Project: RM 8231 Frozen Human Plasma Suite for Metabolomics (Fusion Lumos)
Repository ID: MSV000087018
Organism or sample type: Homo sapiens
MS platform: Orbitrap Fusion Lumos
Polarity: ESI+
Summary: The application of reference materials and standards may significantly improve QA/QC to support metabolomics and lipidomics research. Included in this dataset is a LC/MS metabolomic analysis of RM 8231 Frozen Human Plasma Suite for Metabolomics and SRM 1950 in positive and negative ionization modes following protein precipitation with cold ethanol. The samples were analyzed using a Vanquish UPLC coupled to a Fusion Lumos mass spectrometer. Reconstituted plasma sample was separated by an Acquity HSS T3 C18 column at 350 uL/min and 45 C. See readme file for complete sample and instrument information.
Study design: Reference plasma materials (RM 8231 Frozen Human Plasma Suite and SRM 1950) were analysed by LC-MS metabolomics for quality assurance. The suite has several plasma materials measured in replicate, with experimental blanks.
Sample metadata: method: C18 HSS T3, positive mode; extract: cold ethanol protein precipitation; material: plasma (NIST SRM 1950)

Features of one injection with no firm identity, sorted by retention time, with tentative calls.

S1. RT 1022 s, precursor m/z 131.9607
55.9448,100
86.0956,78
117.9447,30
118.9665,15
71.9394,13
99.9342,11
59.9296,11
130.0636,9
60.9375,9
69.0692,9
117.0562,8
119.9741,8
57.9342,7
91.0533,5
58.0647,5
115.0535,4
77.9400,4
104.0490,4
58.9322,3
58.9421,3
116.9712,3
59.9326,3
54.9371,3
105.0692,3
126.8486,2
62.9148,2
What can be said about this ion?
Likely inorganic or metal-containing ion. Estimated probability 0.80.

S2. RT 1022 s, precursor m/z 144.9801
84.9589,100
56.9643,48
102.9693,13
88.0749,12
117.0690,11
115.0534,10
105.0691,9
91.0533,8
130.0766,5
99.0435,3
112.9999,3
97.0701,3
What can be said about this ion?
Likely inorganic or metal-containing ion. This scan alone may not settle the call. Estimated probability 0.78.

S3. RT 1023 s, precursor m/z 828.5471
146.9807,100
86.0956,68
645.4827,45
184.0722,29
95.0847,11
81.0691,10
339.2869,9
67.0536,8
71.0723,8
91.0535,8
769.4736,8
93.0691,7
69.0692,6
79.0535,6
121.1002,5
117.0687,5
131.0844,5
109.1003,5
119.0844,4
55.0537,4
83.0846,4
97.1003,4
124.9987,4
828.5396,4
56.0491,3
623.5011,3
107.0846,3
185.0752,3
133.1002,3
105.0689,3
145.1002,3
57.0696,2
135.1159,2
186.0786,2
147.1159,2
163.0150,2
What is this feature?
Ion C46H80NNaO8P+, likely [M+Na]+ of C46H80NO8P; structure open. Class: Glycerophospholipids. Estimated probability 0.83.
Peaks: m/z 828.5396 C46H80NNaO8P+ (precursor); m/z 769.4736 C43H71NaO8P+ loss of C3H9N; m/z 339.2869 C21H39O3+; m/z 146.9807 C2H5NaO4P+; m/z 131.0844 C10H11+; m/z 121.1002 C9H13+; m/z 119.0844 C9H11+; m/z 117.0687 C9H9+; m/z 109.1003 C8H13+; m/z 97.1003 C7H13+; m/z 95.0847 C7H11+; m/z 93.0691 C7H9+; m/z 91.0535 C7H7+; m/z 86.0956 C5H12N+; m/z 83.0846 C6H11+; m/z 81.0691 C6H9+; m/z 79.0535 C6H7+; m/z 69.0692 C5H9+; m/z 67.0536 C5H7+; m/z 55.0537 C4H7+

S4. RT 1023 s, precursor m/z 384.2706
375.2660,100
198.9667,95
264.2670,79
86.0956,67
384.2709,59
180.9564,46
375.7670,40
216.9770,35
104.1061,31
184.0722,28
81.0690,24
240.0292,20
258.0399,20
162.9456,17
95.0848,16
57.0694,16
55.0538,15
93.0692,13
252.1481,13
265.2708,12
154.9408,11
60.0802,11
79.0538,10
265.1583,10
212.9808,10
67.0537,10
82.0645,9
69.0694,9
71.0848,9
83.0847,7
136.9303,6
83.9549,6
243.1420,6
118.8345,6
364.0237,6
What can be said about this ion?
Fragments with one fitting formula: 104.1061 C5H14NO+, 95.0848 C7H11+, 93.0692 C7H9+, 86.0956 C5H12N+, 83.0847 C6H11+, 82.0645 C5H8N+, 81.0690 C6H9+, 79.0538 C6H7+, 71.0848 C5H11+, 69.0694 C5H9+, 67.0537 C5H7+, 60.0802 C3H10N+, 57.0694 C4H9+, 55.0538 C4H7+. Often a marker: 104.1061 (choline); isomers are possible. No formula scored well. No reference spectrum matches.

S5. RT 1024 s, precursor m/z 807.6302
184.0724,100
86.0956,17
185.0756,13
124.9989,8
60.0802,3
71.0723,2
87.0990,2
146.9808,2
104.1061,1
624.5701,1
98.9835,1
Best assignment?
Ion formula probably C45H89N2NaO6P+. Estimated probability 0.77.
Peaks: m/z 86.0956 C5H12N+

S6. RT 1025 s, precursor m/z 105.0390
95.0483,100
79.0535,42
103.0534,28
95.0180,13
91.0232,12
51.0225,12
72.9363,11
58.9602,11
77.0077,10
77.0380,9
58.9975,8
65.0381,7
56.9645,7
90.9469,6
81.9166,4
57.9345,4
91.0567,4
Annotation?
No formula scored well. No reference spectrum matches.

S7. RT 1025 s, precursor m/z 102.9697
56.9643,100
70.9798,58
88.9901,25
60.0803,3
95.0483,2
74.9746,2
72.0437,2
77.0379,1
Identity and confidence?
Likely calcium adduct ion: CaCH3O3+. Estimated probability 0.91.

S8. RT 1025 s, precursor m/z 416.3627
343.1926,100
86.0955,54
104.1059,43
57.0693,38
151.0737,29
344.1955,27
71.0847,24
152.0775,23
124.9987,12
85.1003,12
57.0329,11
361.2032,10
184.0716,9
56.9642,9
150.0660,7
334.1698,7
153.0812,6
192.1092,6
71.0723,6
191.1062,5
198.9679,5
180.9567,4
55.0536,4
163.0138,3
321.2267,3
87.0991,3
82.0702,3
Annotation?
Fragments with one fitting formula: 104.1059 C5H14NO+, 86.0955 C5H12N+, 85.1003 C6H13+, 71.0847 C5H11+, 57.0693 C4H9+, 57.0329 C3H5O+. Often a marker: 104.1059 (choline); isomers are possible. No formula scored well. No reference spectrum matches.

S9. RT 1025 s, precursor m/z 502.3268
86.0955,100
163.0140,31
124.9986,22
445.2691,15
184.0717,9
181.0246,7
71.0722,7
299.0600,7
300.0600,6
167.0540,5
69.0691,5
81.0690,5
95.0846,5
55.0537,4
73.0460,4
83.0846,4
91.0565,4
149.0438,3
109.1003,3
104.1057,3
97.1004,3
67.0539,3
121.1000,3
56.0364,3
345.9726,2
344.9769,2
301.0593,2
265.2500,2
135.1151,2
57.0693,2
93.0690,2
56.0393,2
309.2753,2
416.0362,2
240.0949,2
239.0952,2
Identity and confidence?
Ion formula probably C26H49NO6P+. Class: Glycerophospholipids. Estimated probability 0.87.
Peaks: m/z 445.2691 C23H42O6P+ loss of C3H7N; m/z 184.0717 C5H15NO4P+; m/z 181.0246 C5H10O5P+; m/z 163.0140 C5H8O4P+; m/z 124.9986 C2H6O4P+; m/z 95.0846 C7H11+; m/z 86.0955 C5H12N+; m/z 81.0690 C6H9+; m/z 69.0691 C5H9+; m/z 55.0537 C4H7+

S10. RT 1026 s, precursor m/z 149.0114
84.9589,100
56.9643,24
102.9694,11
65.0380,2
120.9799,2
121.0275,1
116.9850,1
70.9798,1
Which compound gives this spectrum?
Likely calcium adduct ion: CaC3H9O4+. Estimated probability 0.96.

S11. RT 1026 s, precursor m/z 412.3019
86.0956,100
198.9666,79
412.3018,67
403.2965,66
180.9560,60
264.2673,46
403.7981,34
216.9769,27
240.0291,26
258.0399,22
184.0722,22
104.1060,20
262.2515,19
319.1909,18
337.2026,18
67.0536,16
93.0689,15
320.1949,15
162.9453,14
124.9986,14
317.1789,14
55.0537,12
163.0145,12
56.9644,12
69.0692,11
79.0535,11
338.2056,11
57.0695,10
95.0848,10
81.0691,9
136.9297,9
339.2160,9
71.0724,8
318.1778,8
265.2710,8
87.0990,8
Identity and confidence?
Fragments with one fitting formula: 104.1060 C5H14NO+, 95.0848 C7H11+, 93.0689 C7H9+, 86.0956 C5H12N+, 81.0691 C6H9+, 79.0535 C6H7+, 69.0692 C5H9+, 67.0536 C5H7+, 57.0695 C4H9+, 55.0537 C4H7+. Often a marker: 104.1060 (choline); isomers are possible. No formula scored well. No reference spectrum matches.

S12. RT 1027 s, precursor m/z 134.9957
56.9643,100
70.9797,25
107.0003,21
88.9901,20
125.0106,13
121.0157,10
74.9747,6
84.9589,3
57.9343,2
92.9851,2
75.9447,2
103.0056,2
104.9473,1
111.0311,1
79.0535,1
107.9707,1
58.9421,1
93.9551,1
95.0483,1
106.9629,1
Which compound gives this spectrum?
Likely calcium adduct ion: CaC2H7O4+. Estimated probability 0.93.

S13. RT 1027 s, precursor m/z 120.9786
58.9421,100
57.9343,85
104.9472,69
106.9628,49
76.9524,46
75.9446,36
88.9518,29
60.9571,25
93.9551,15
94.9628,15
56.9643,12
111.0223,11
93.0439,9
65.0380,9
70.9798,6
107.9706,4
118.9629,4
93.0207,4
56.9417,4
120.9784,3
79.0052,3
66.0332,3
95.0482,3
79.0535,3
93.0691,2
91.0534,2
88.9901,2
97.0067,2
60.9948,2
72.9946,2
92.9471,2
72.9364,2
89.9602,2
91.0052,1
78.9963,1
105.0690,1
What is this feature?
Likely inorganic or metal-containing ion. Estimated probability 0.80.

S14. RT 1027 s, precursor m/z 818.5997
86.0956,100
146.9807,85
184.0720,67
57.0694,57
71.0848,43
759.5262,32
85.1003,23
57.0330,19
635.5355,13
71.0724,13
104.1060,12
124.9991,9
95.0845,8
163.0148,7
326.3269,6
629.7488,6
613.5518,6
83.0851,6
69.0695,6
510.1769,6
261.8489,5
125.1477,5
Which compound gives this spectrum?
Mass differences fit C3H9N to 759.5262. Fragments with one fitting formula: 104.1060 C5H14NO+, 95.0845 C7H11+, 86.0956 C5H12N+, 85.1003 C6H13+, 83.0851 C6H11+, 71.0848 C5H11+, 69.0695 C5H9+, 57.0694 C4H9+, 57.0330 C3H5O+. No formula scored well. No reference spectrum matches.

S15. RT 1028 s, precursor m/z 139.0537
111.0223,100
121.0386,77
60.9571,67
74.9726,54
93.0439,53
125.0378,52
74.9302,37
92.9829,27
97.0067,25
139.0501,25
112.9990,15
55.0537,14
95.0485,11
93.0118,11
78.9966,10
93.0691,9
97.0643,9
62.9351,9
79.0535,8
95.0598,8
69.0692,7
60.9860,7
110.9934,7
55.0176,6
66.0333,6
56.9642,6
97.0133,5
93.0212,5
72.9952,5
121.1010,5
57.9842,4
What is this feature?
Mass differences fit C2H4 to 111.0223, C3H6 to 97.0067, C2H6O to 93.0118. No formula scored well. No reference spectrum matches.

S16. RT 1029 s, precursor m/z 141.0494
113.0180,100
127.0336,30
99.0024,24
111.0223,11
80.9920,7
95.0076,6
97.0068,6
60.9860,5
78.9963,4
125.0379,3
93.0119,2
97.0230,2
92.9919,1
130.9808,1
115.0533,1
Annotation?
Mass differences fit C2H4 to 113.0180, C3H6 to 99.0024. No formula scored well. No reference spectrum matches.
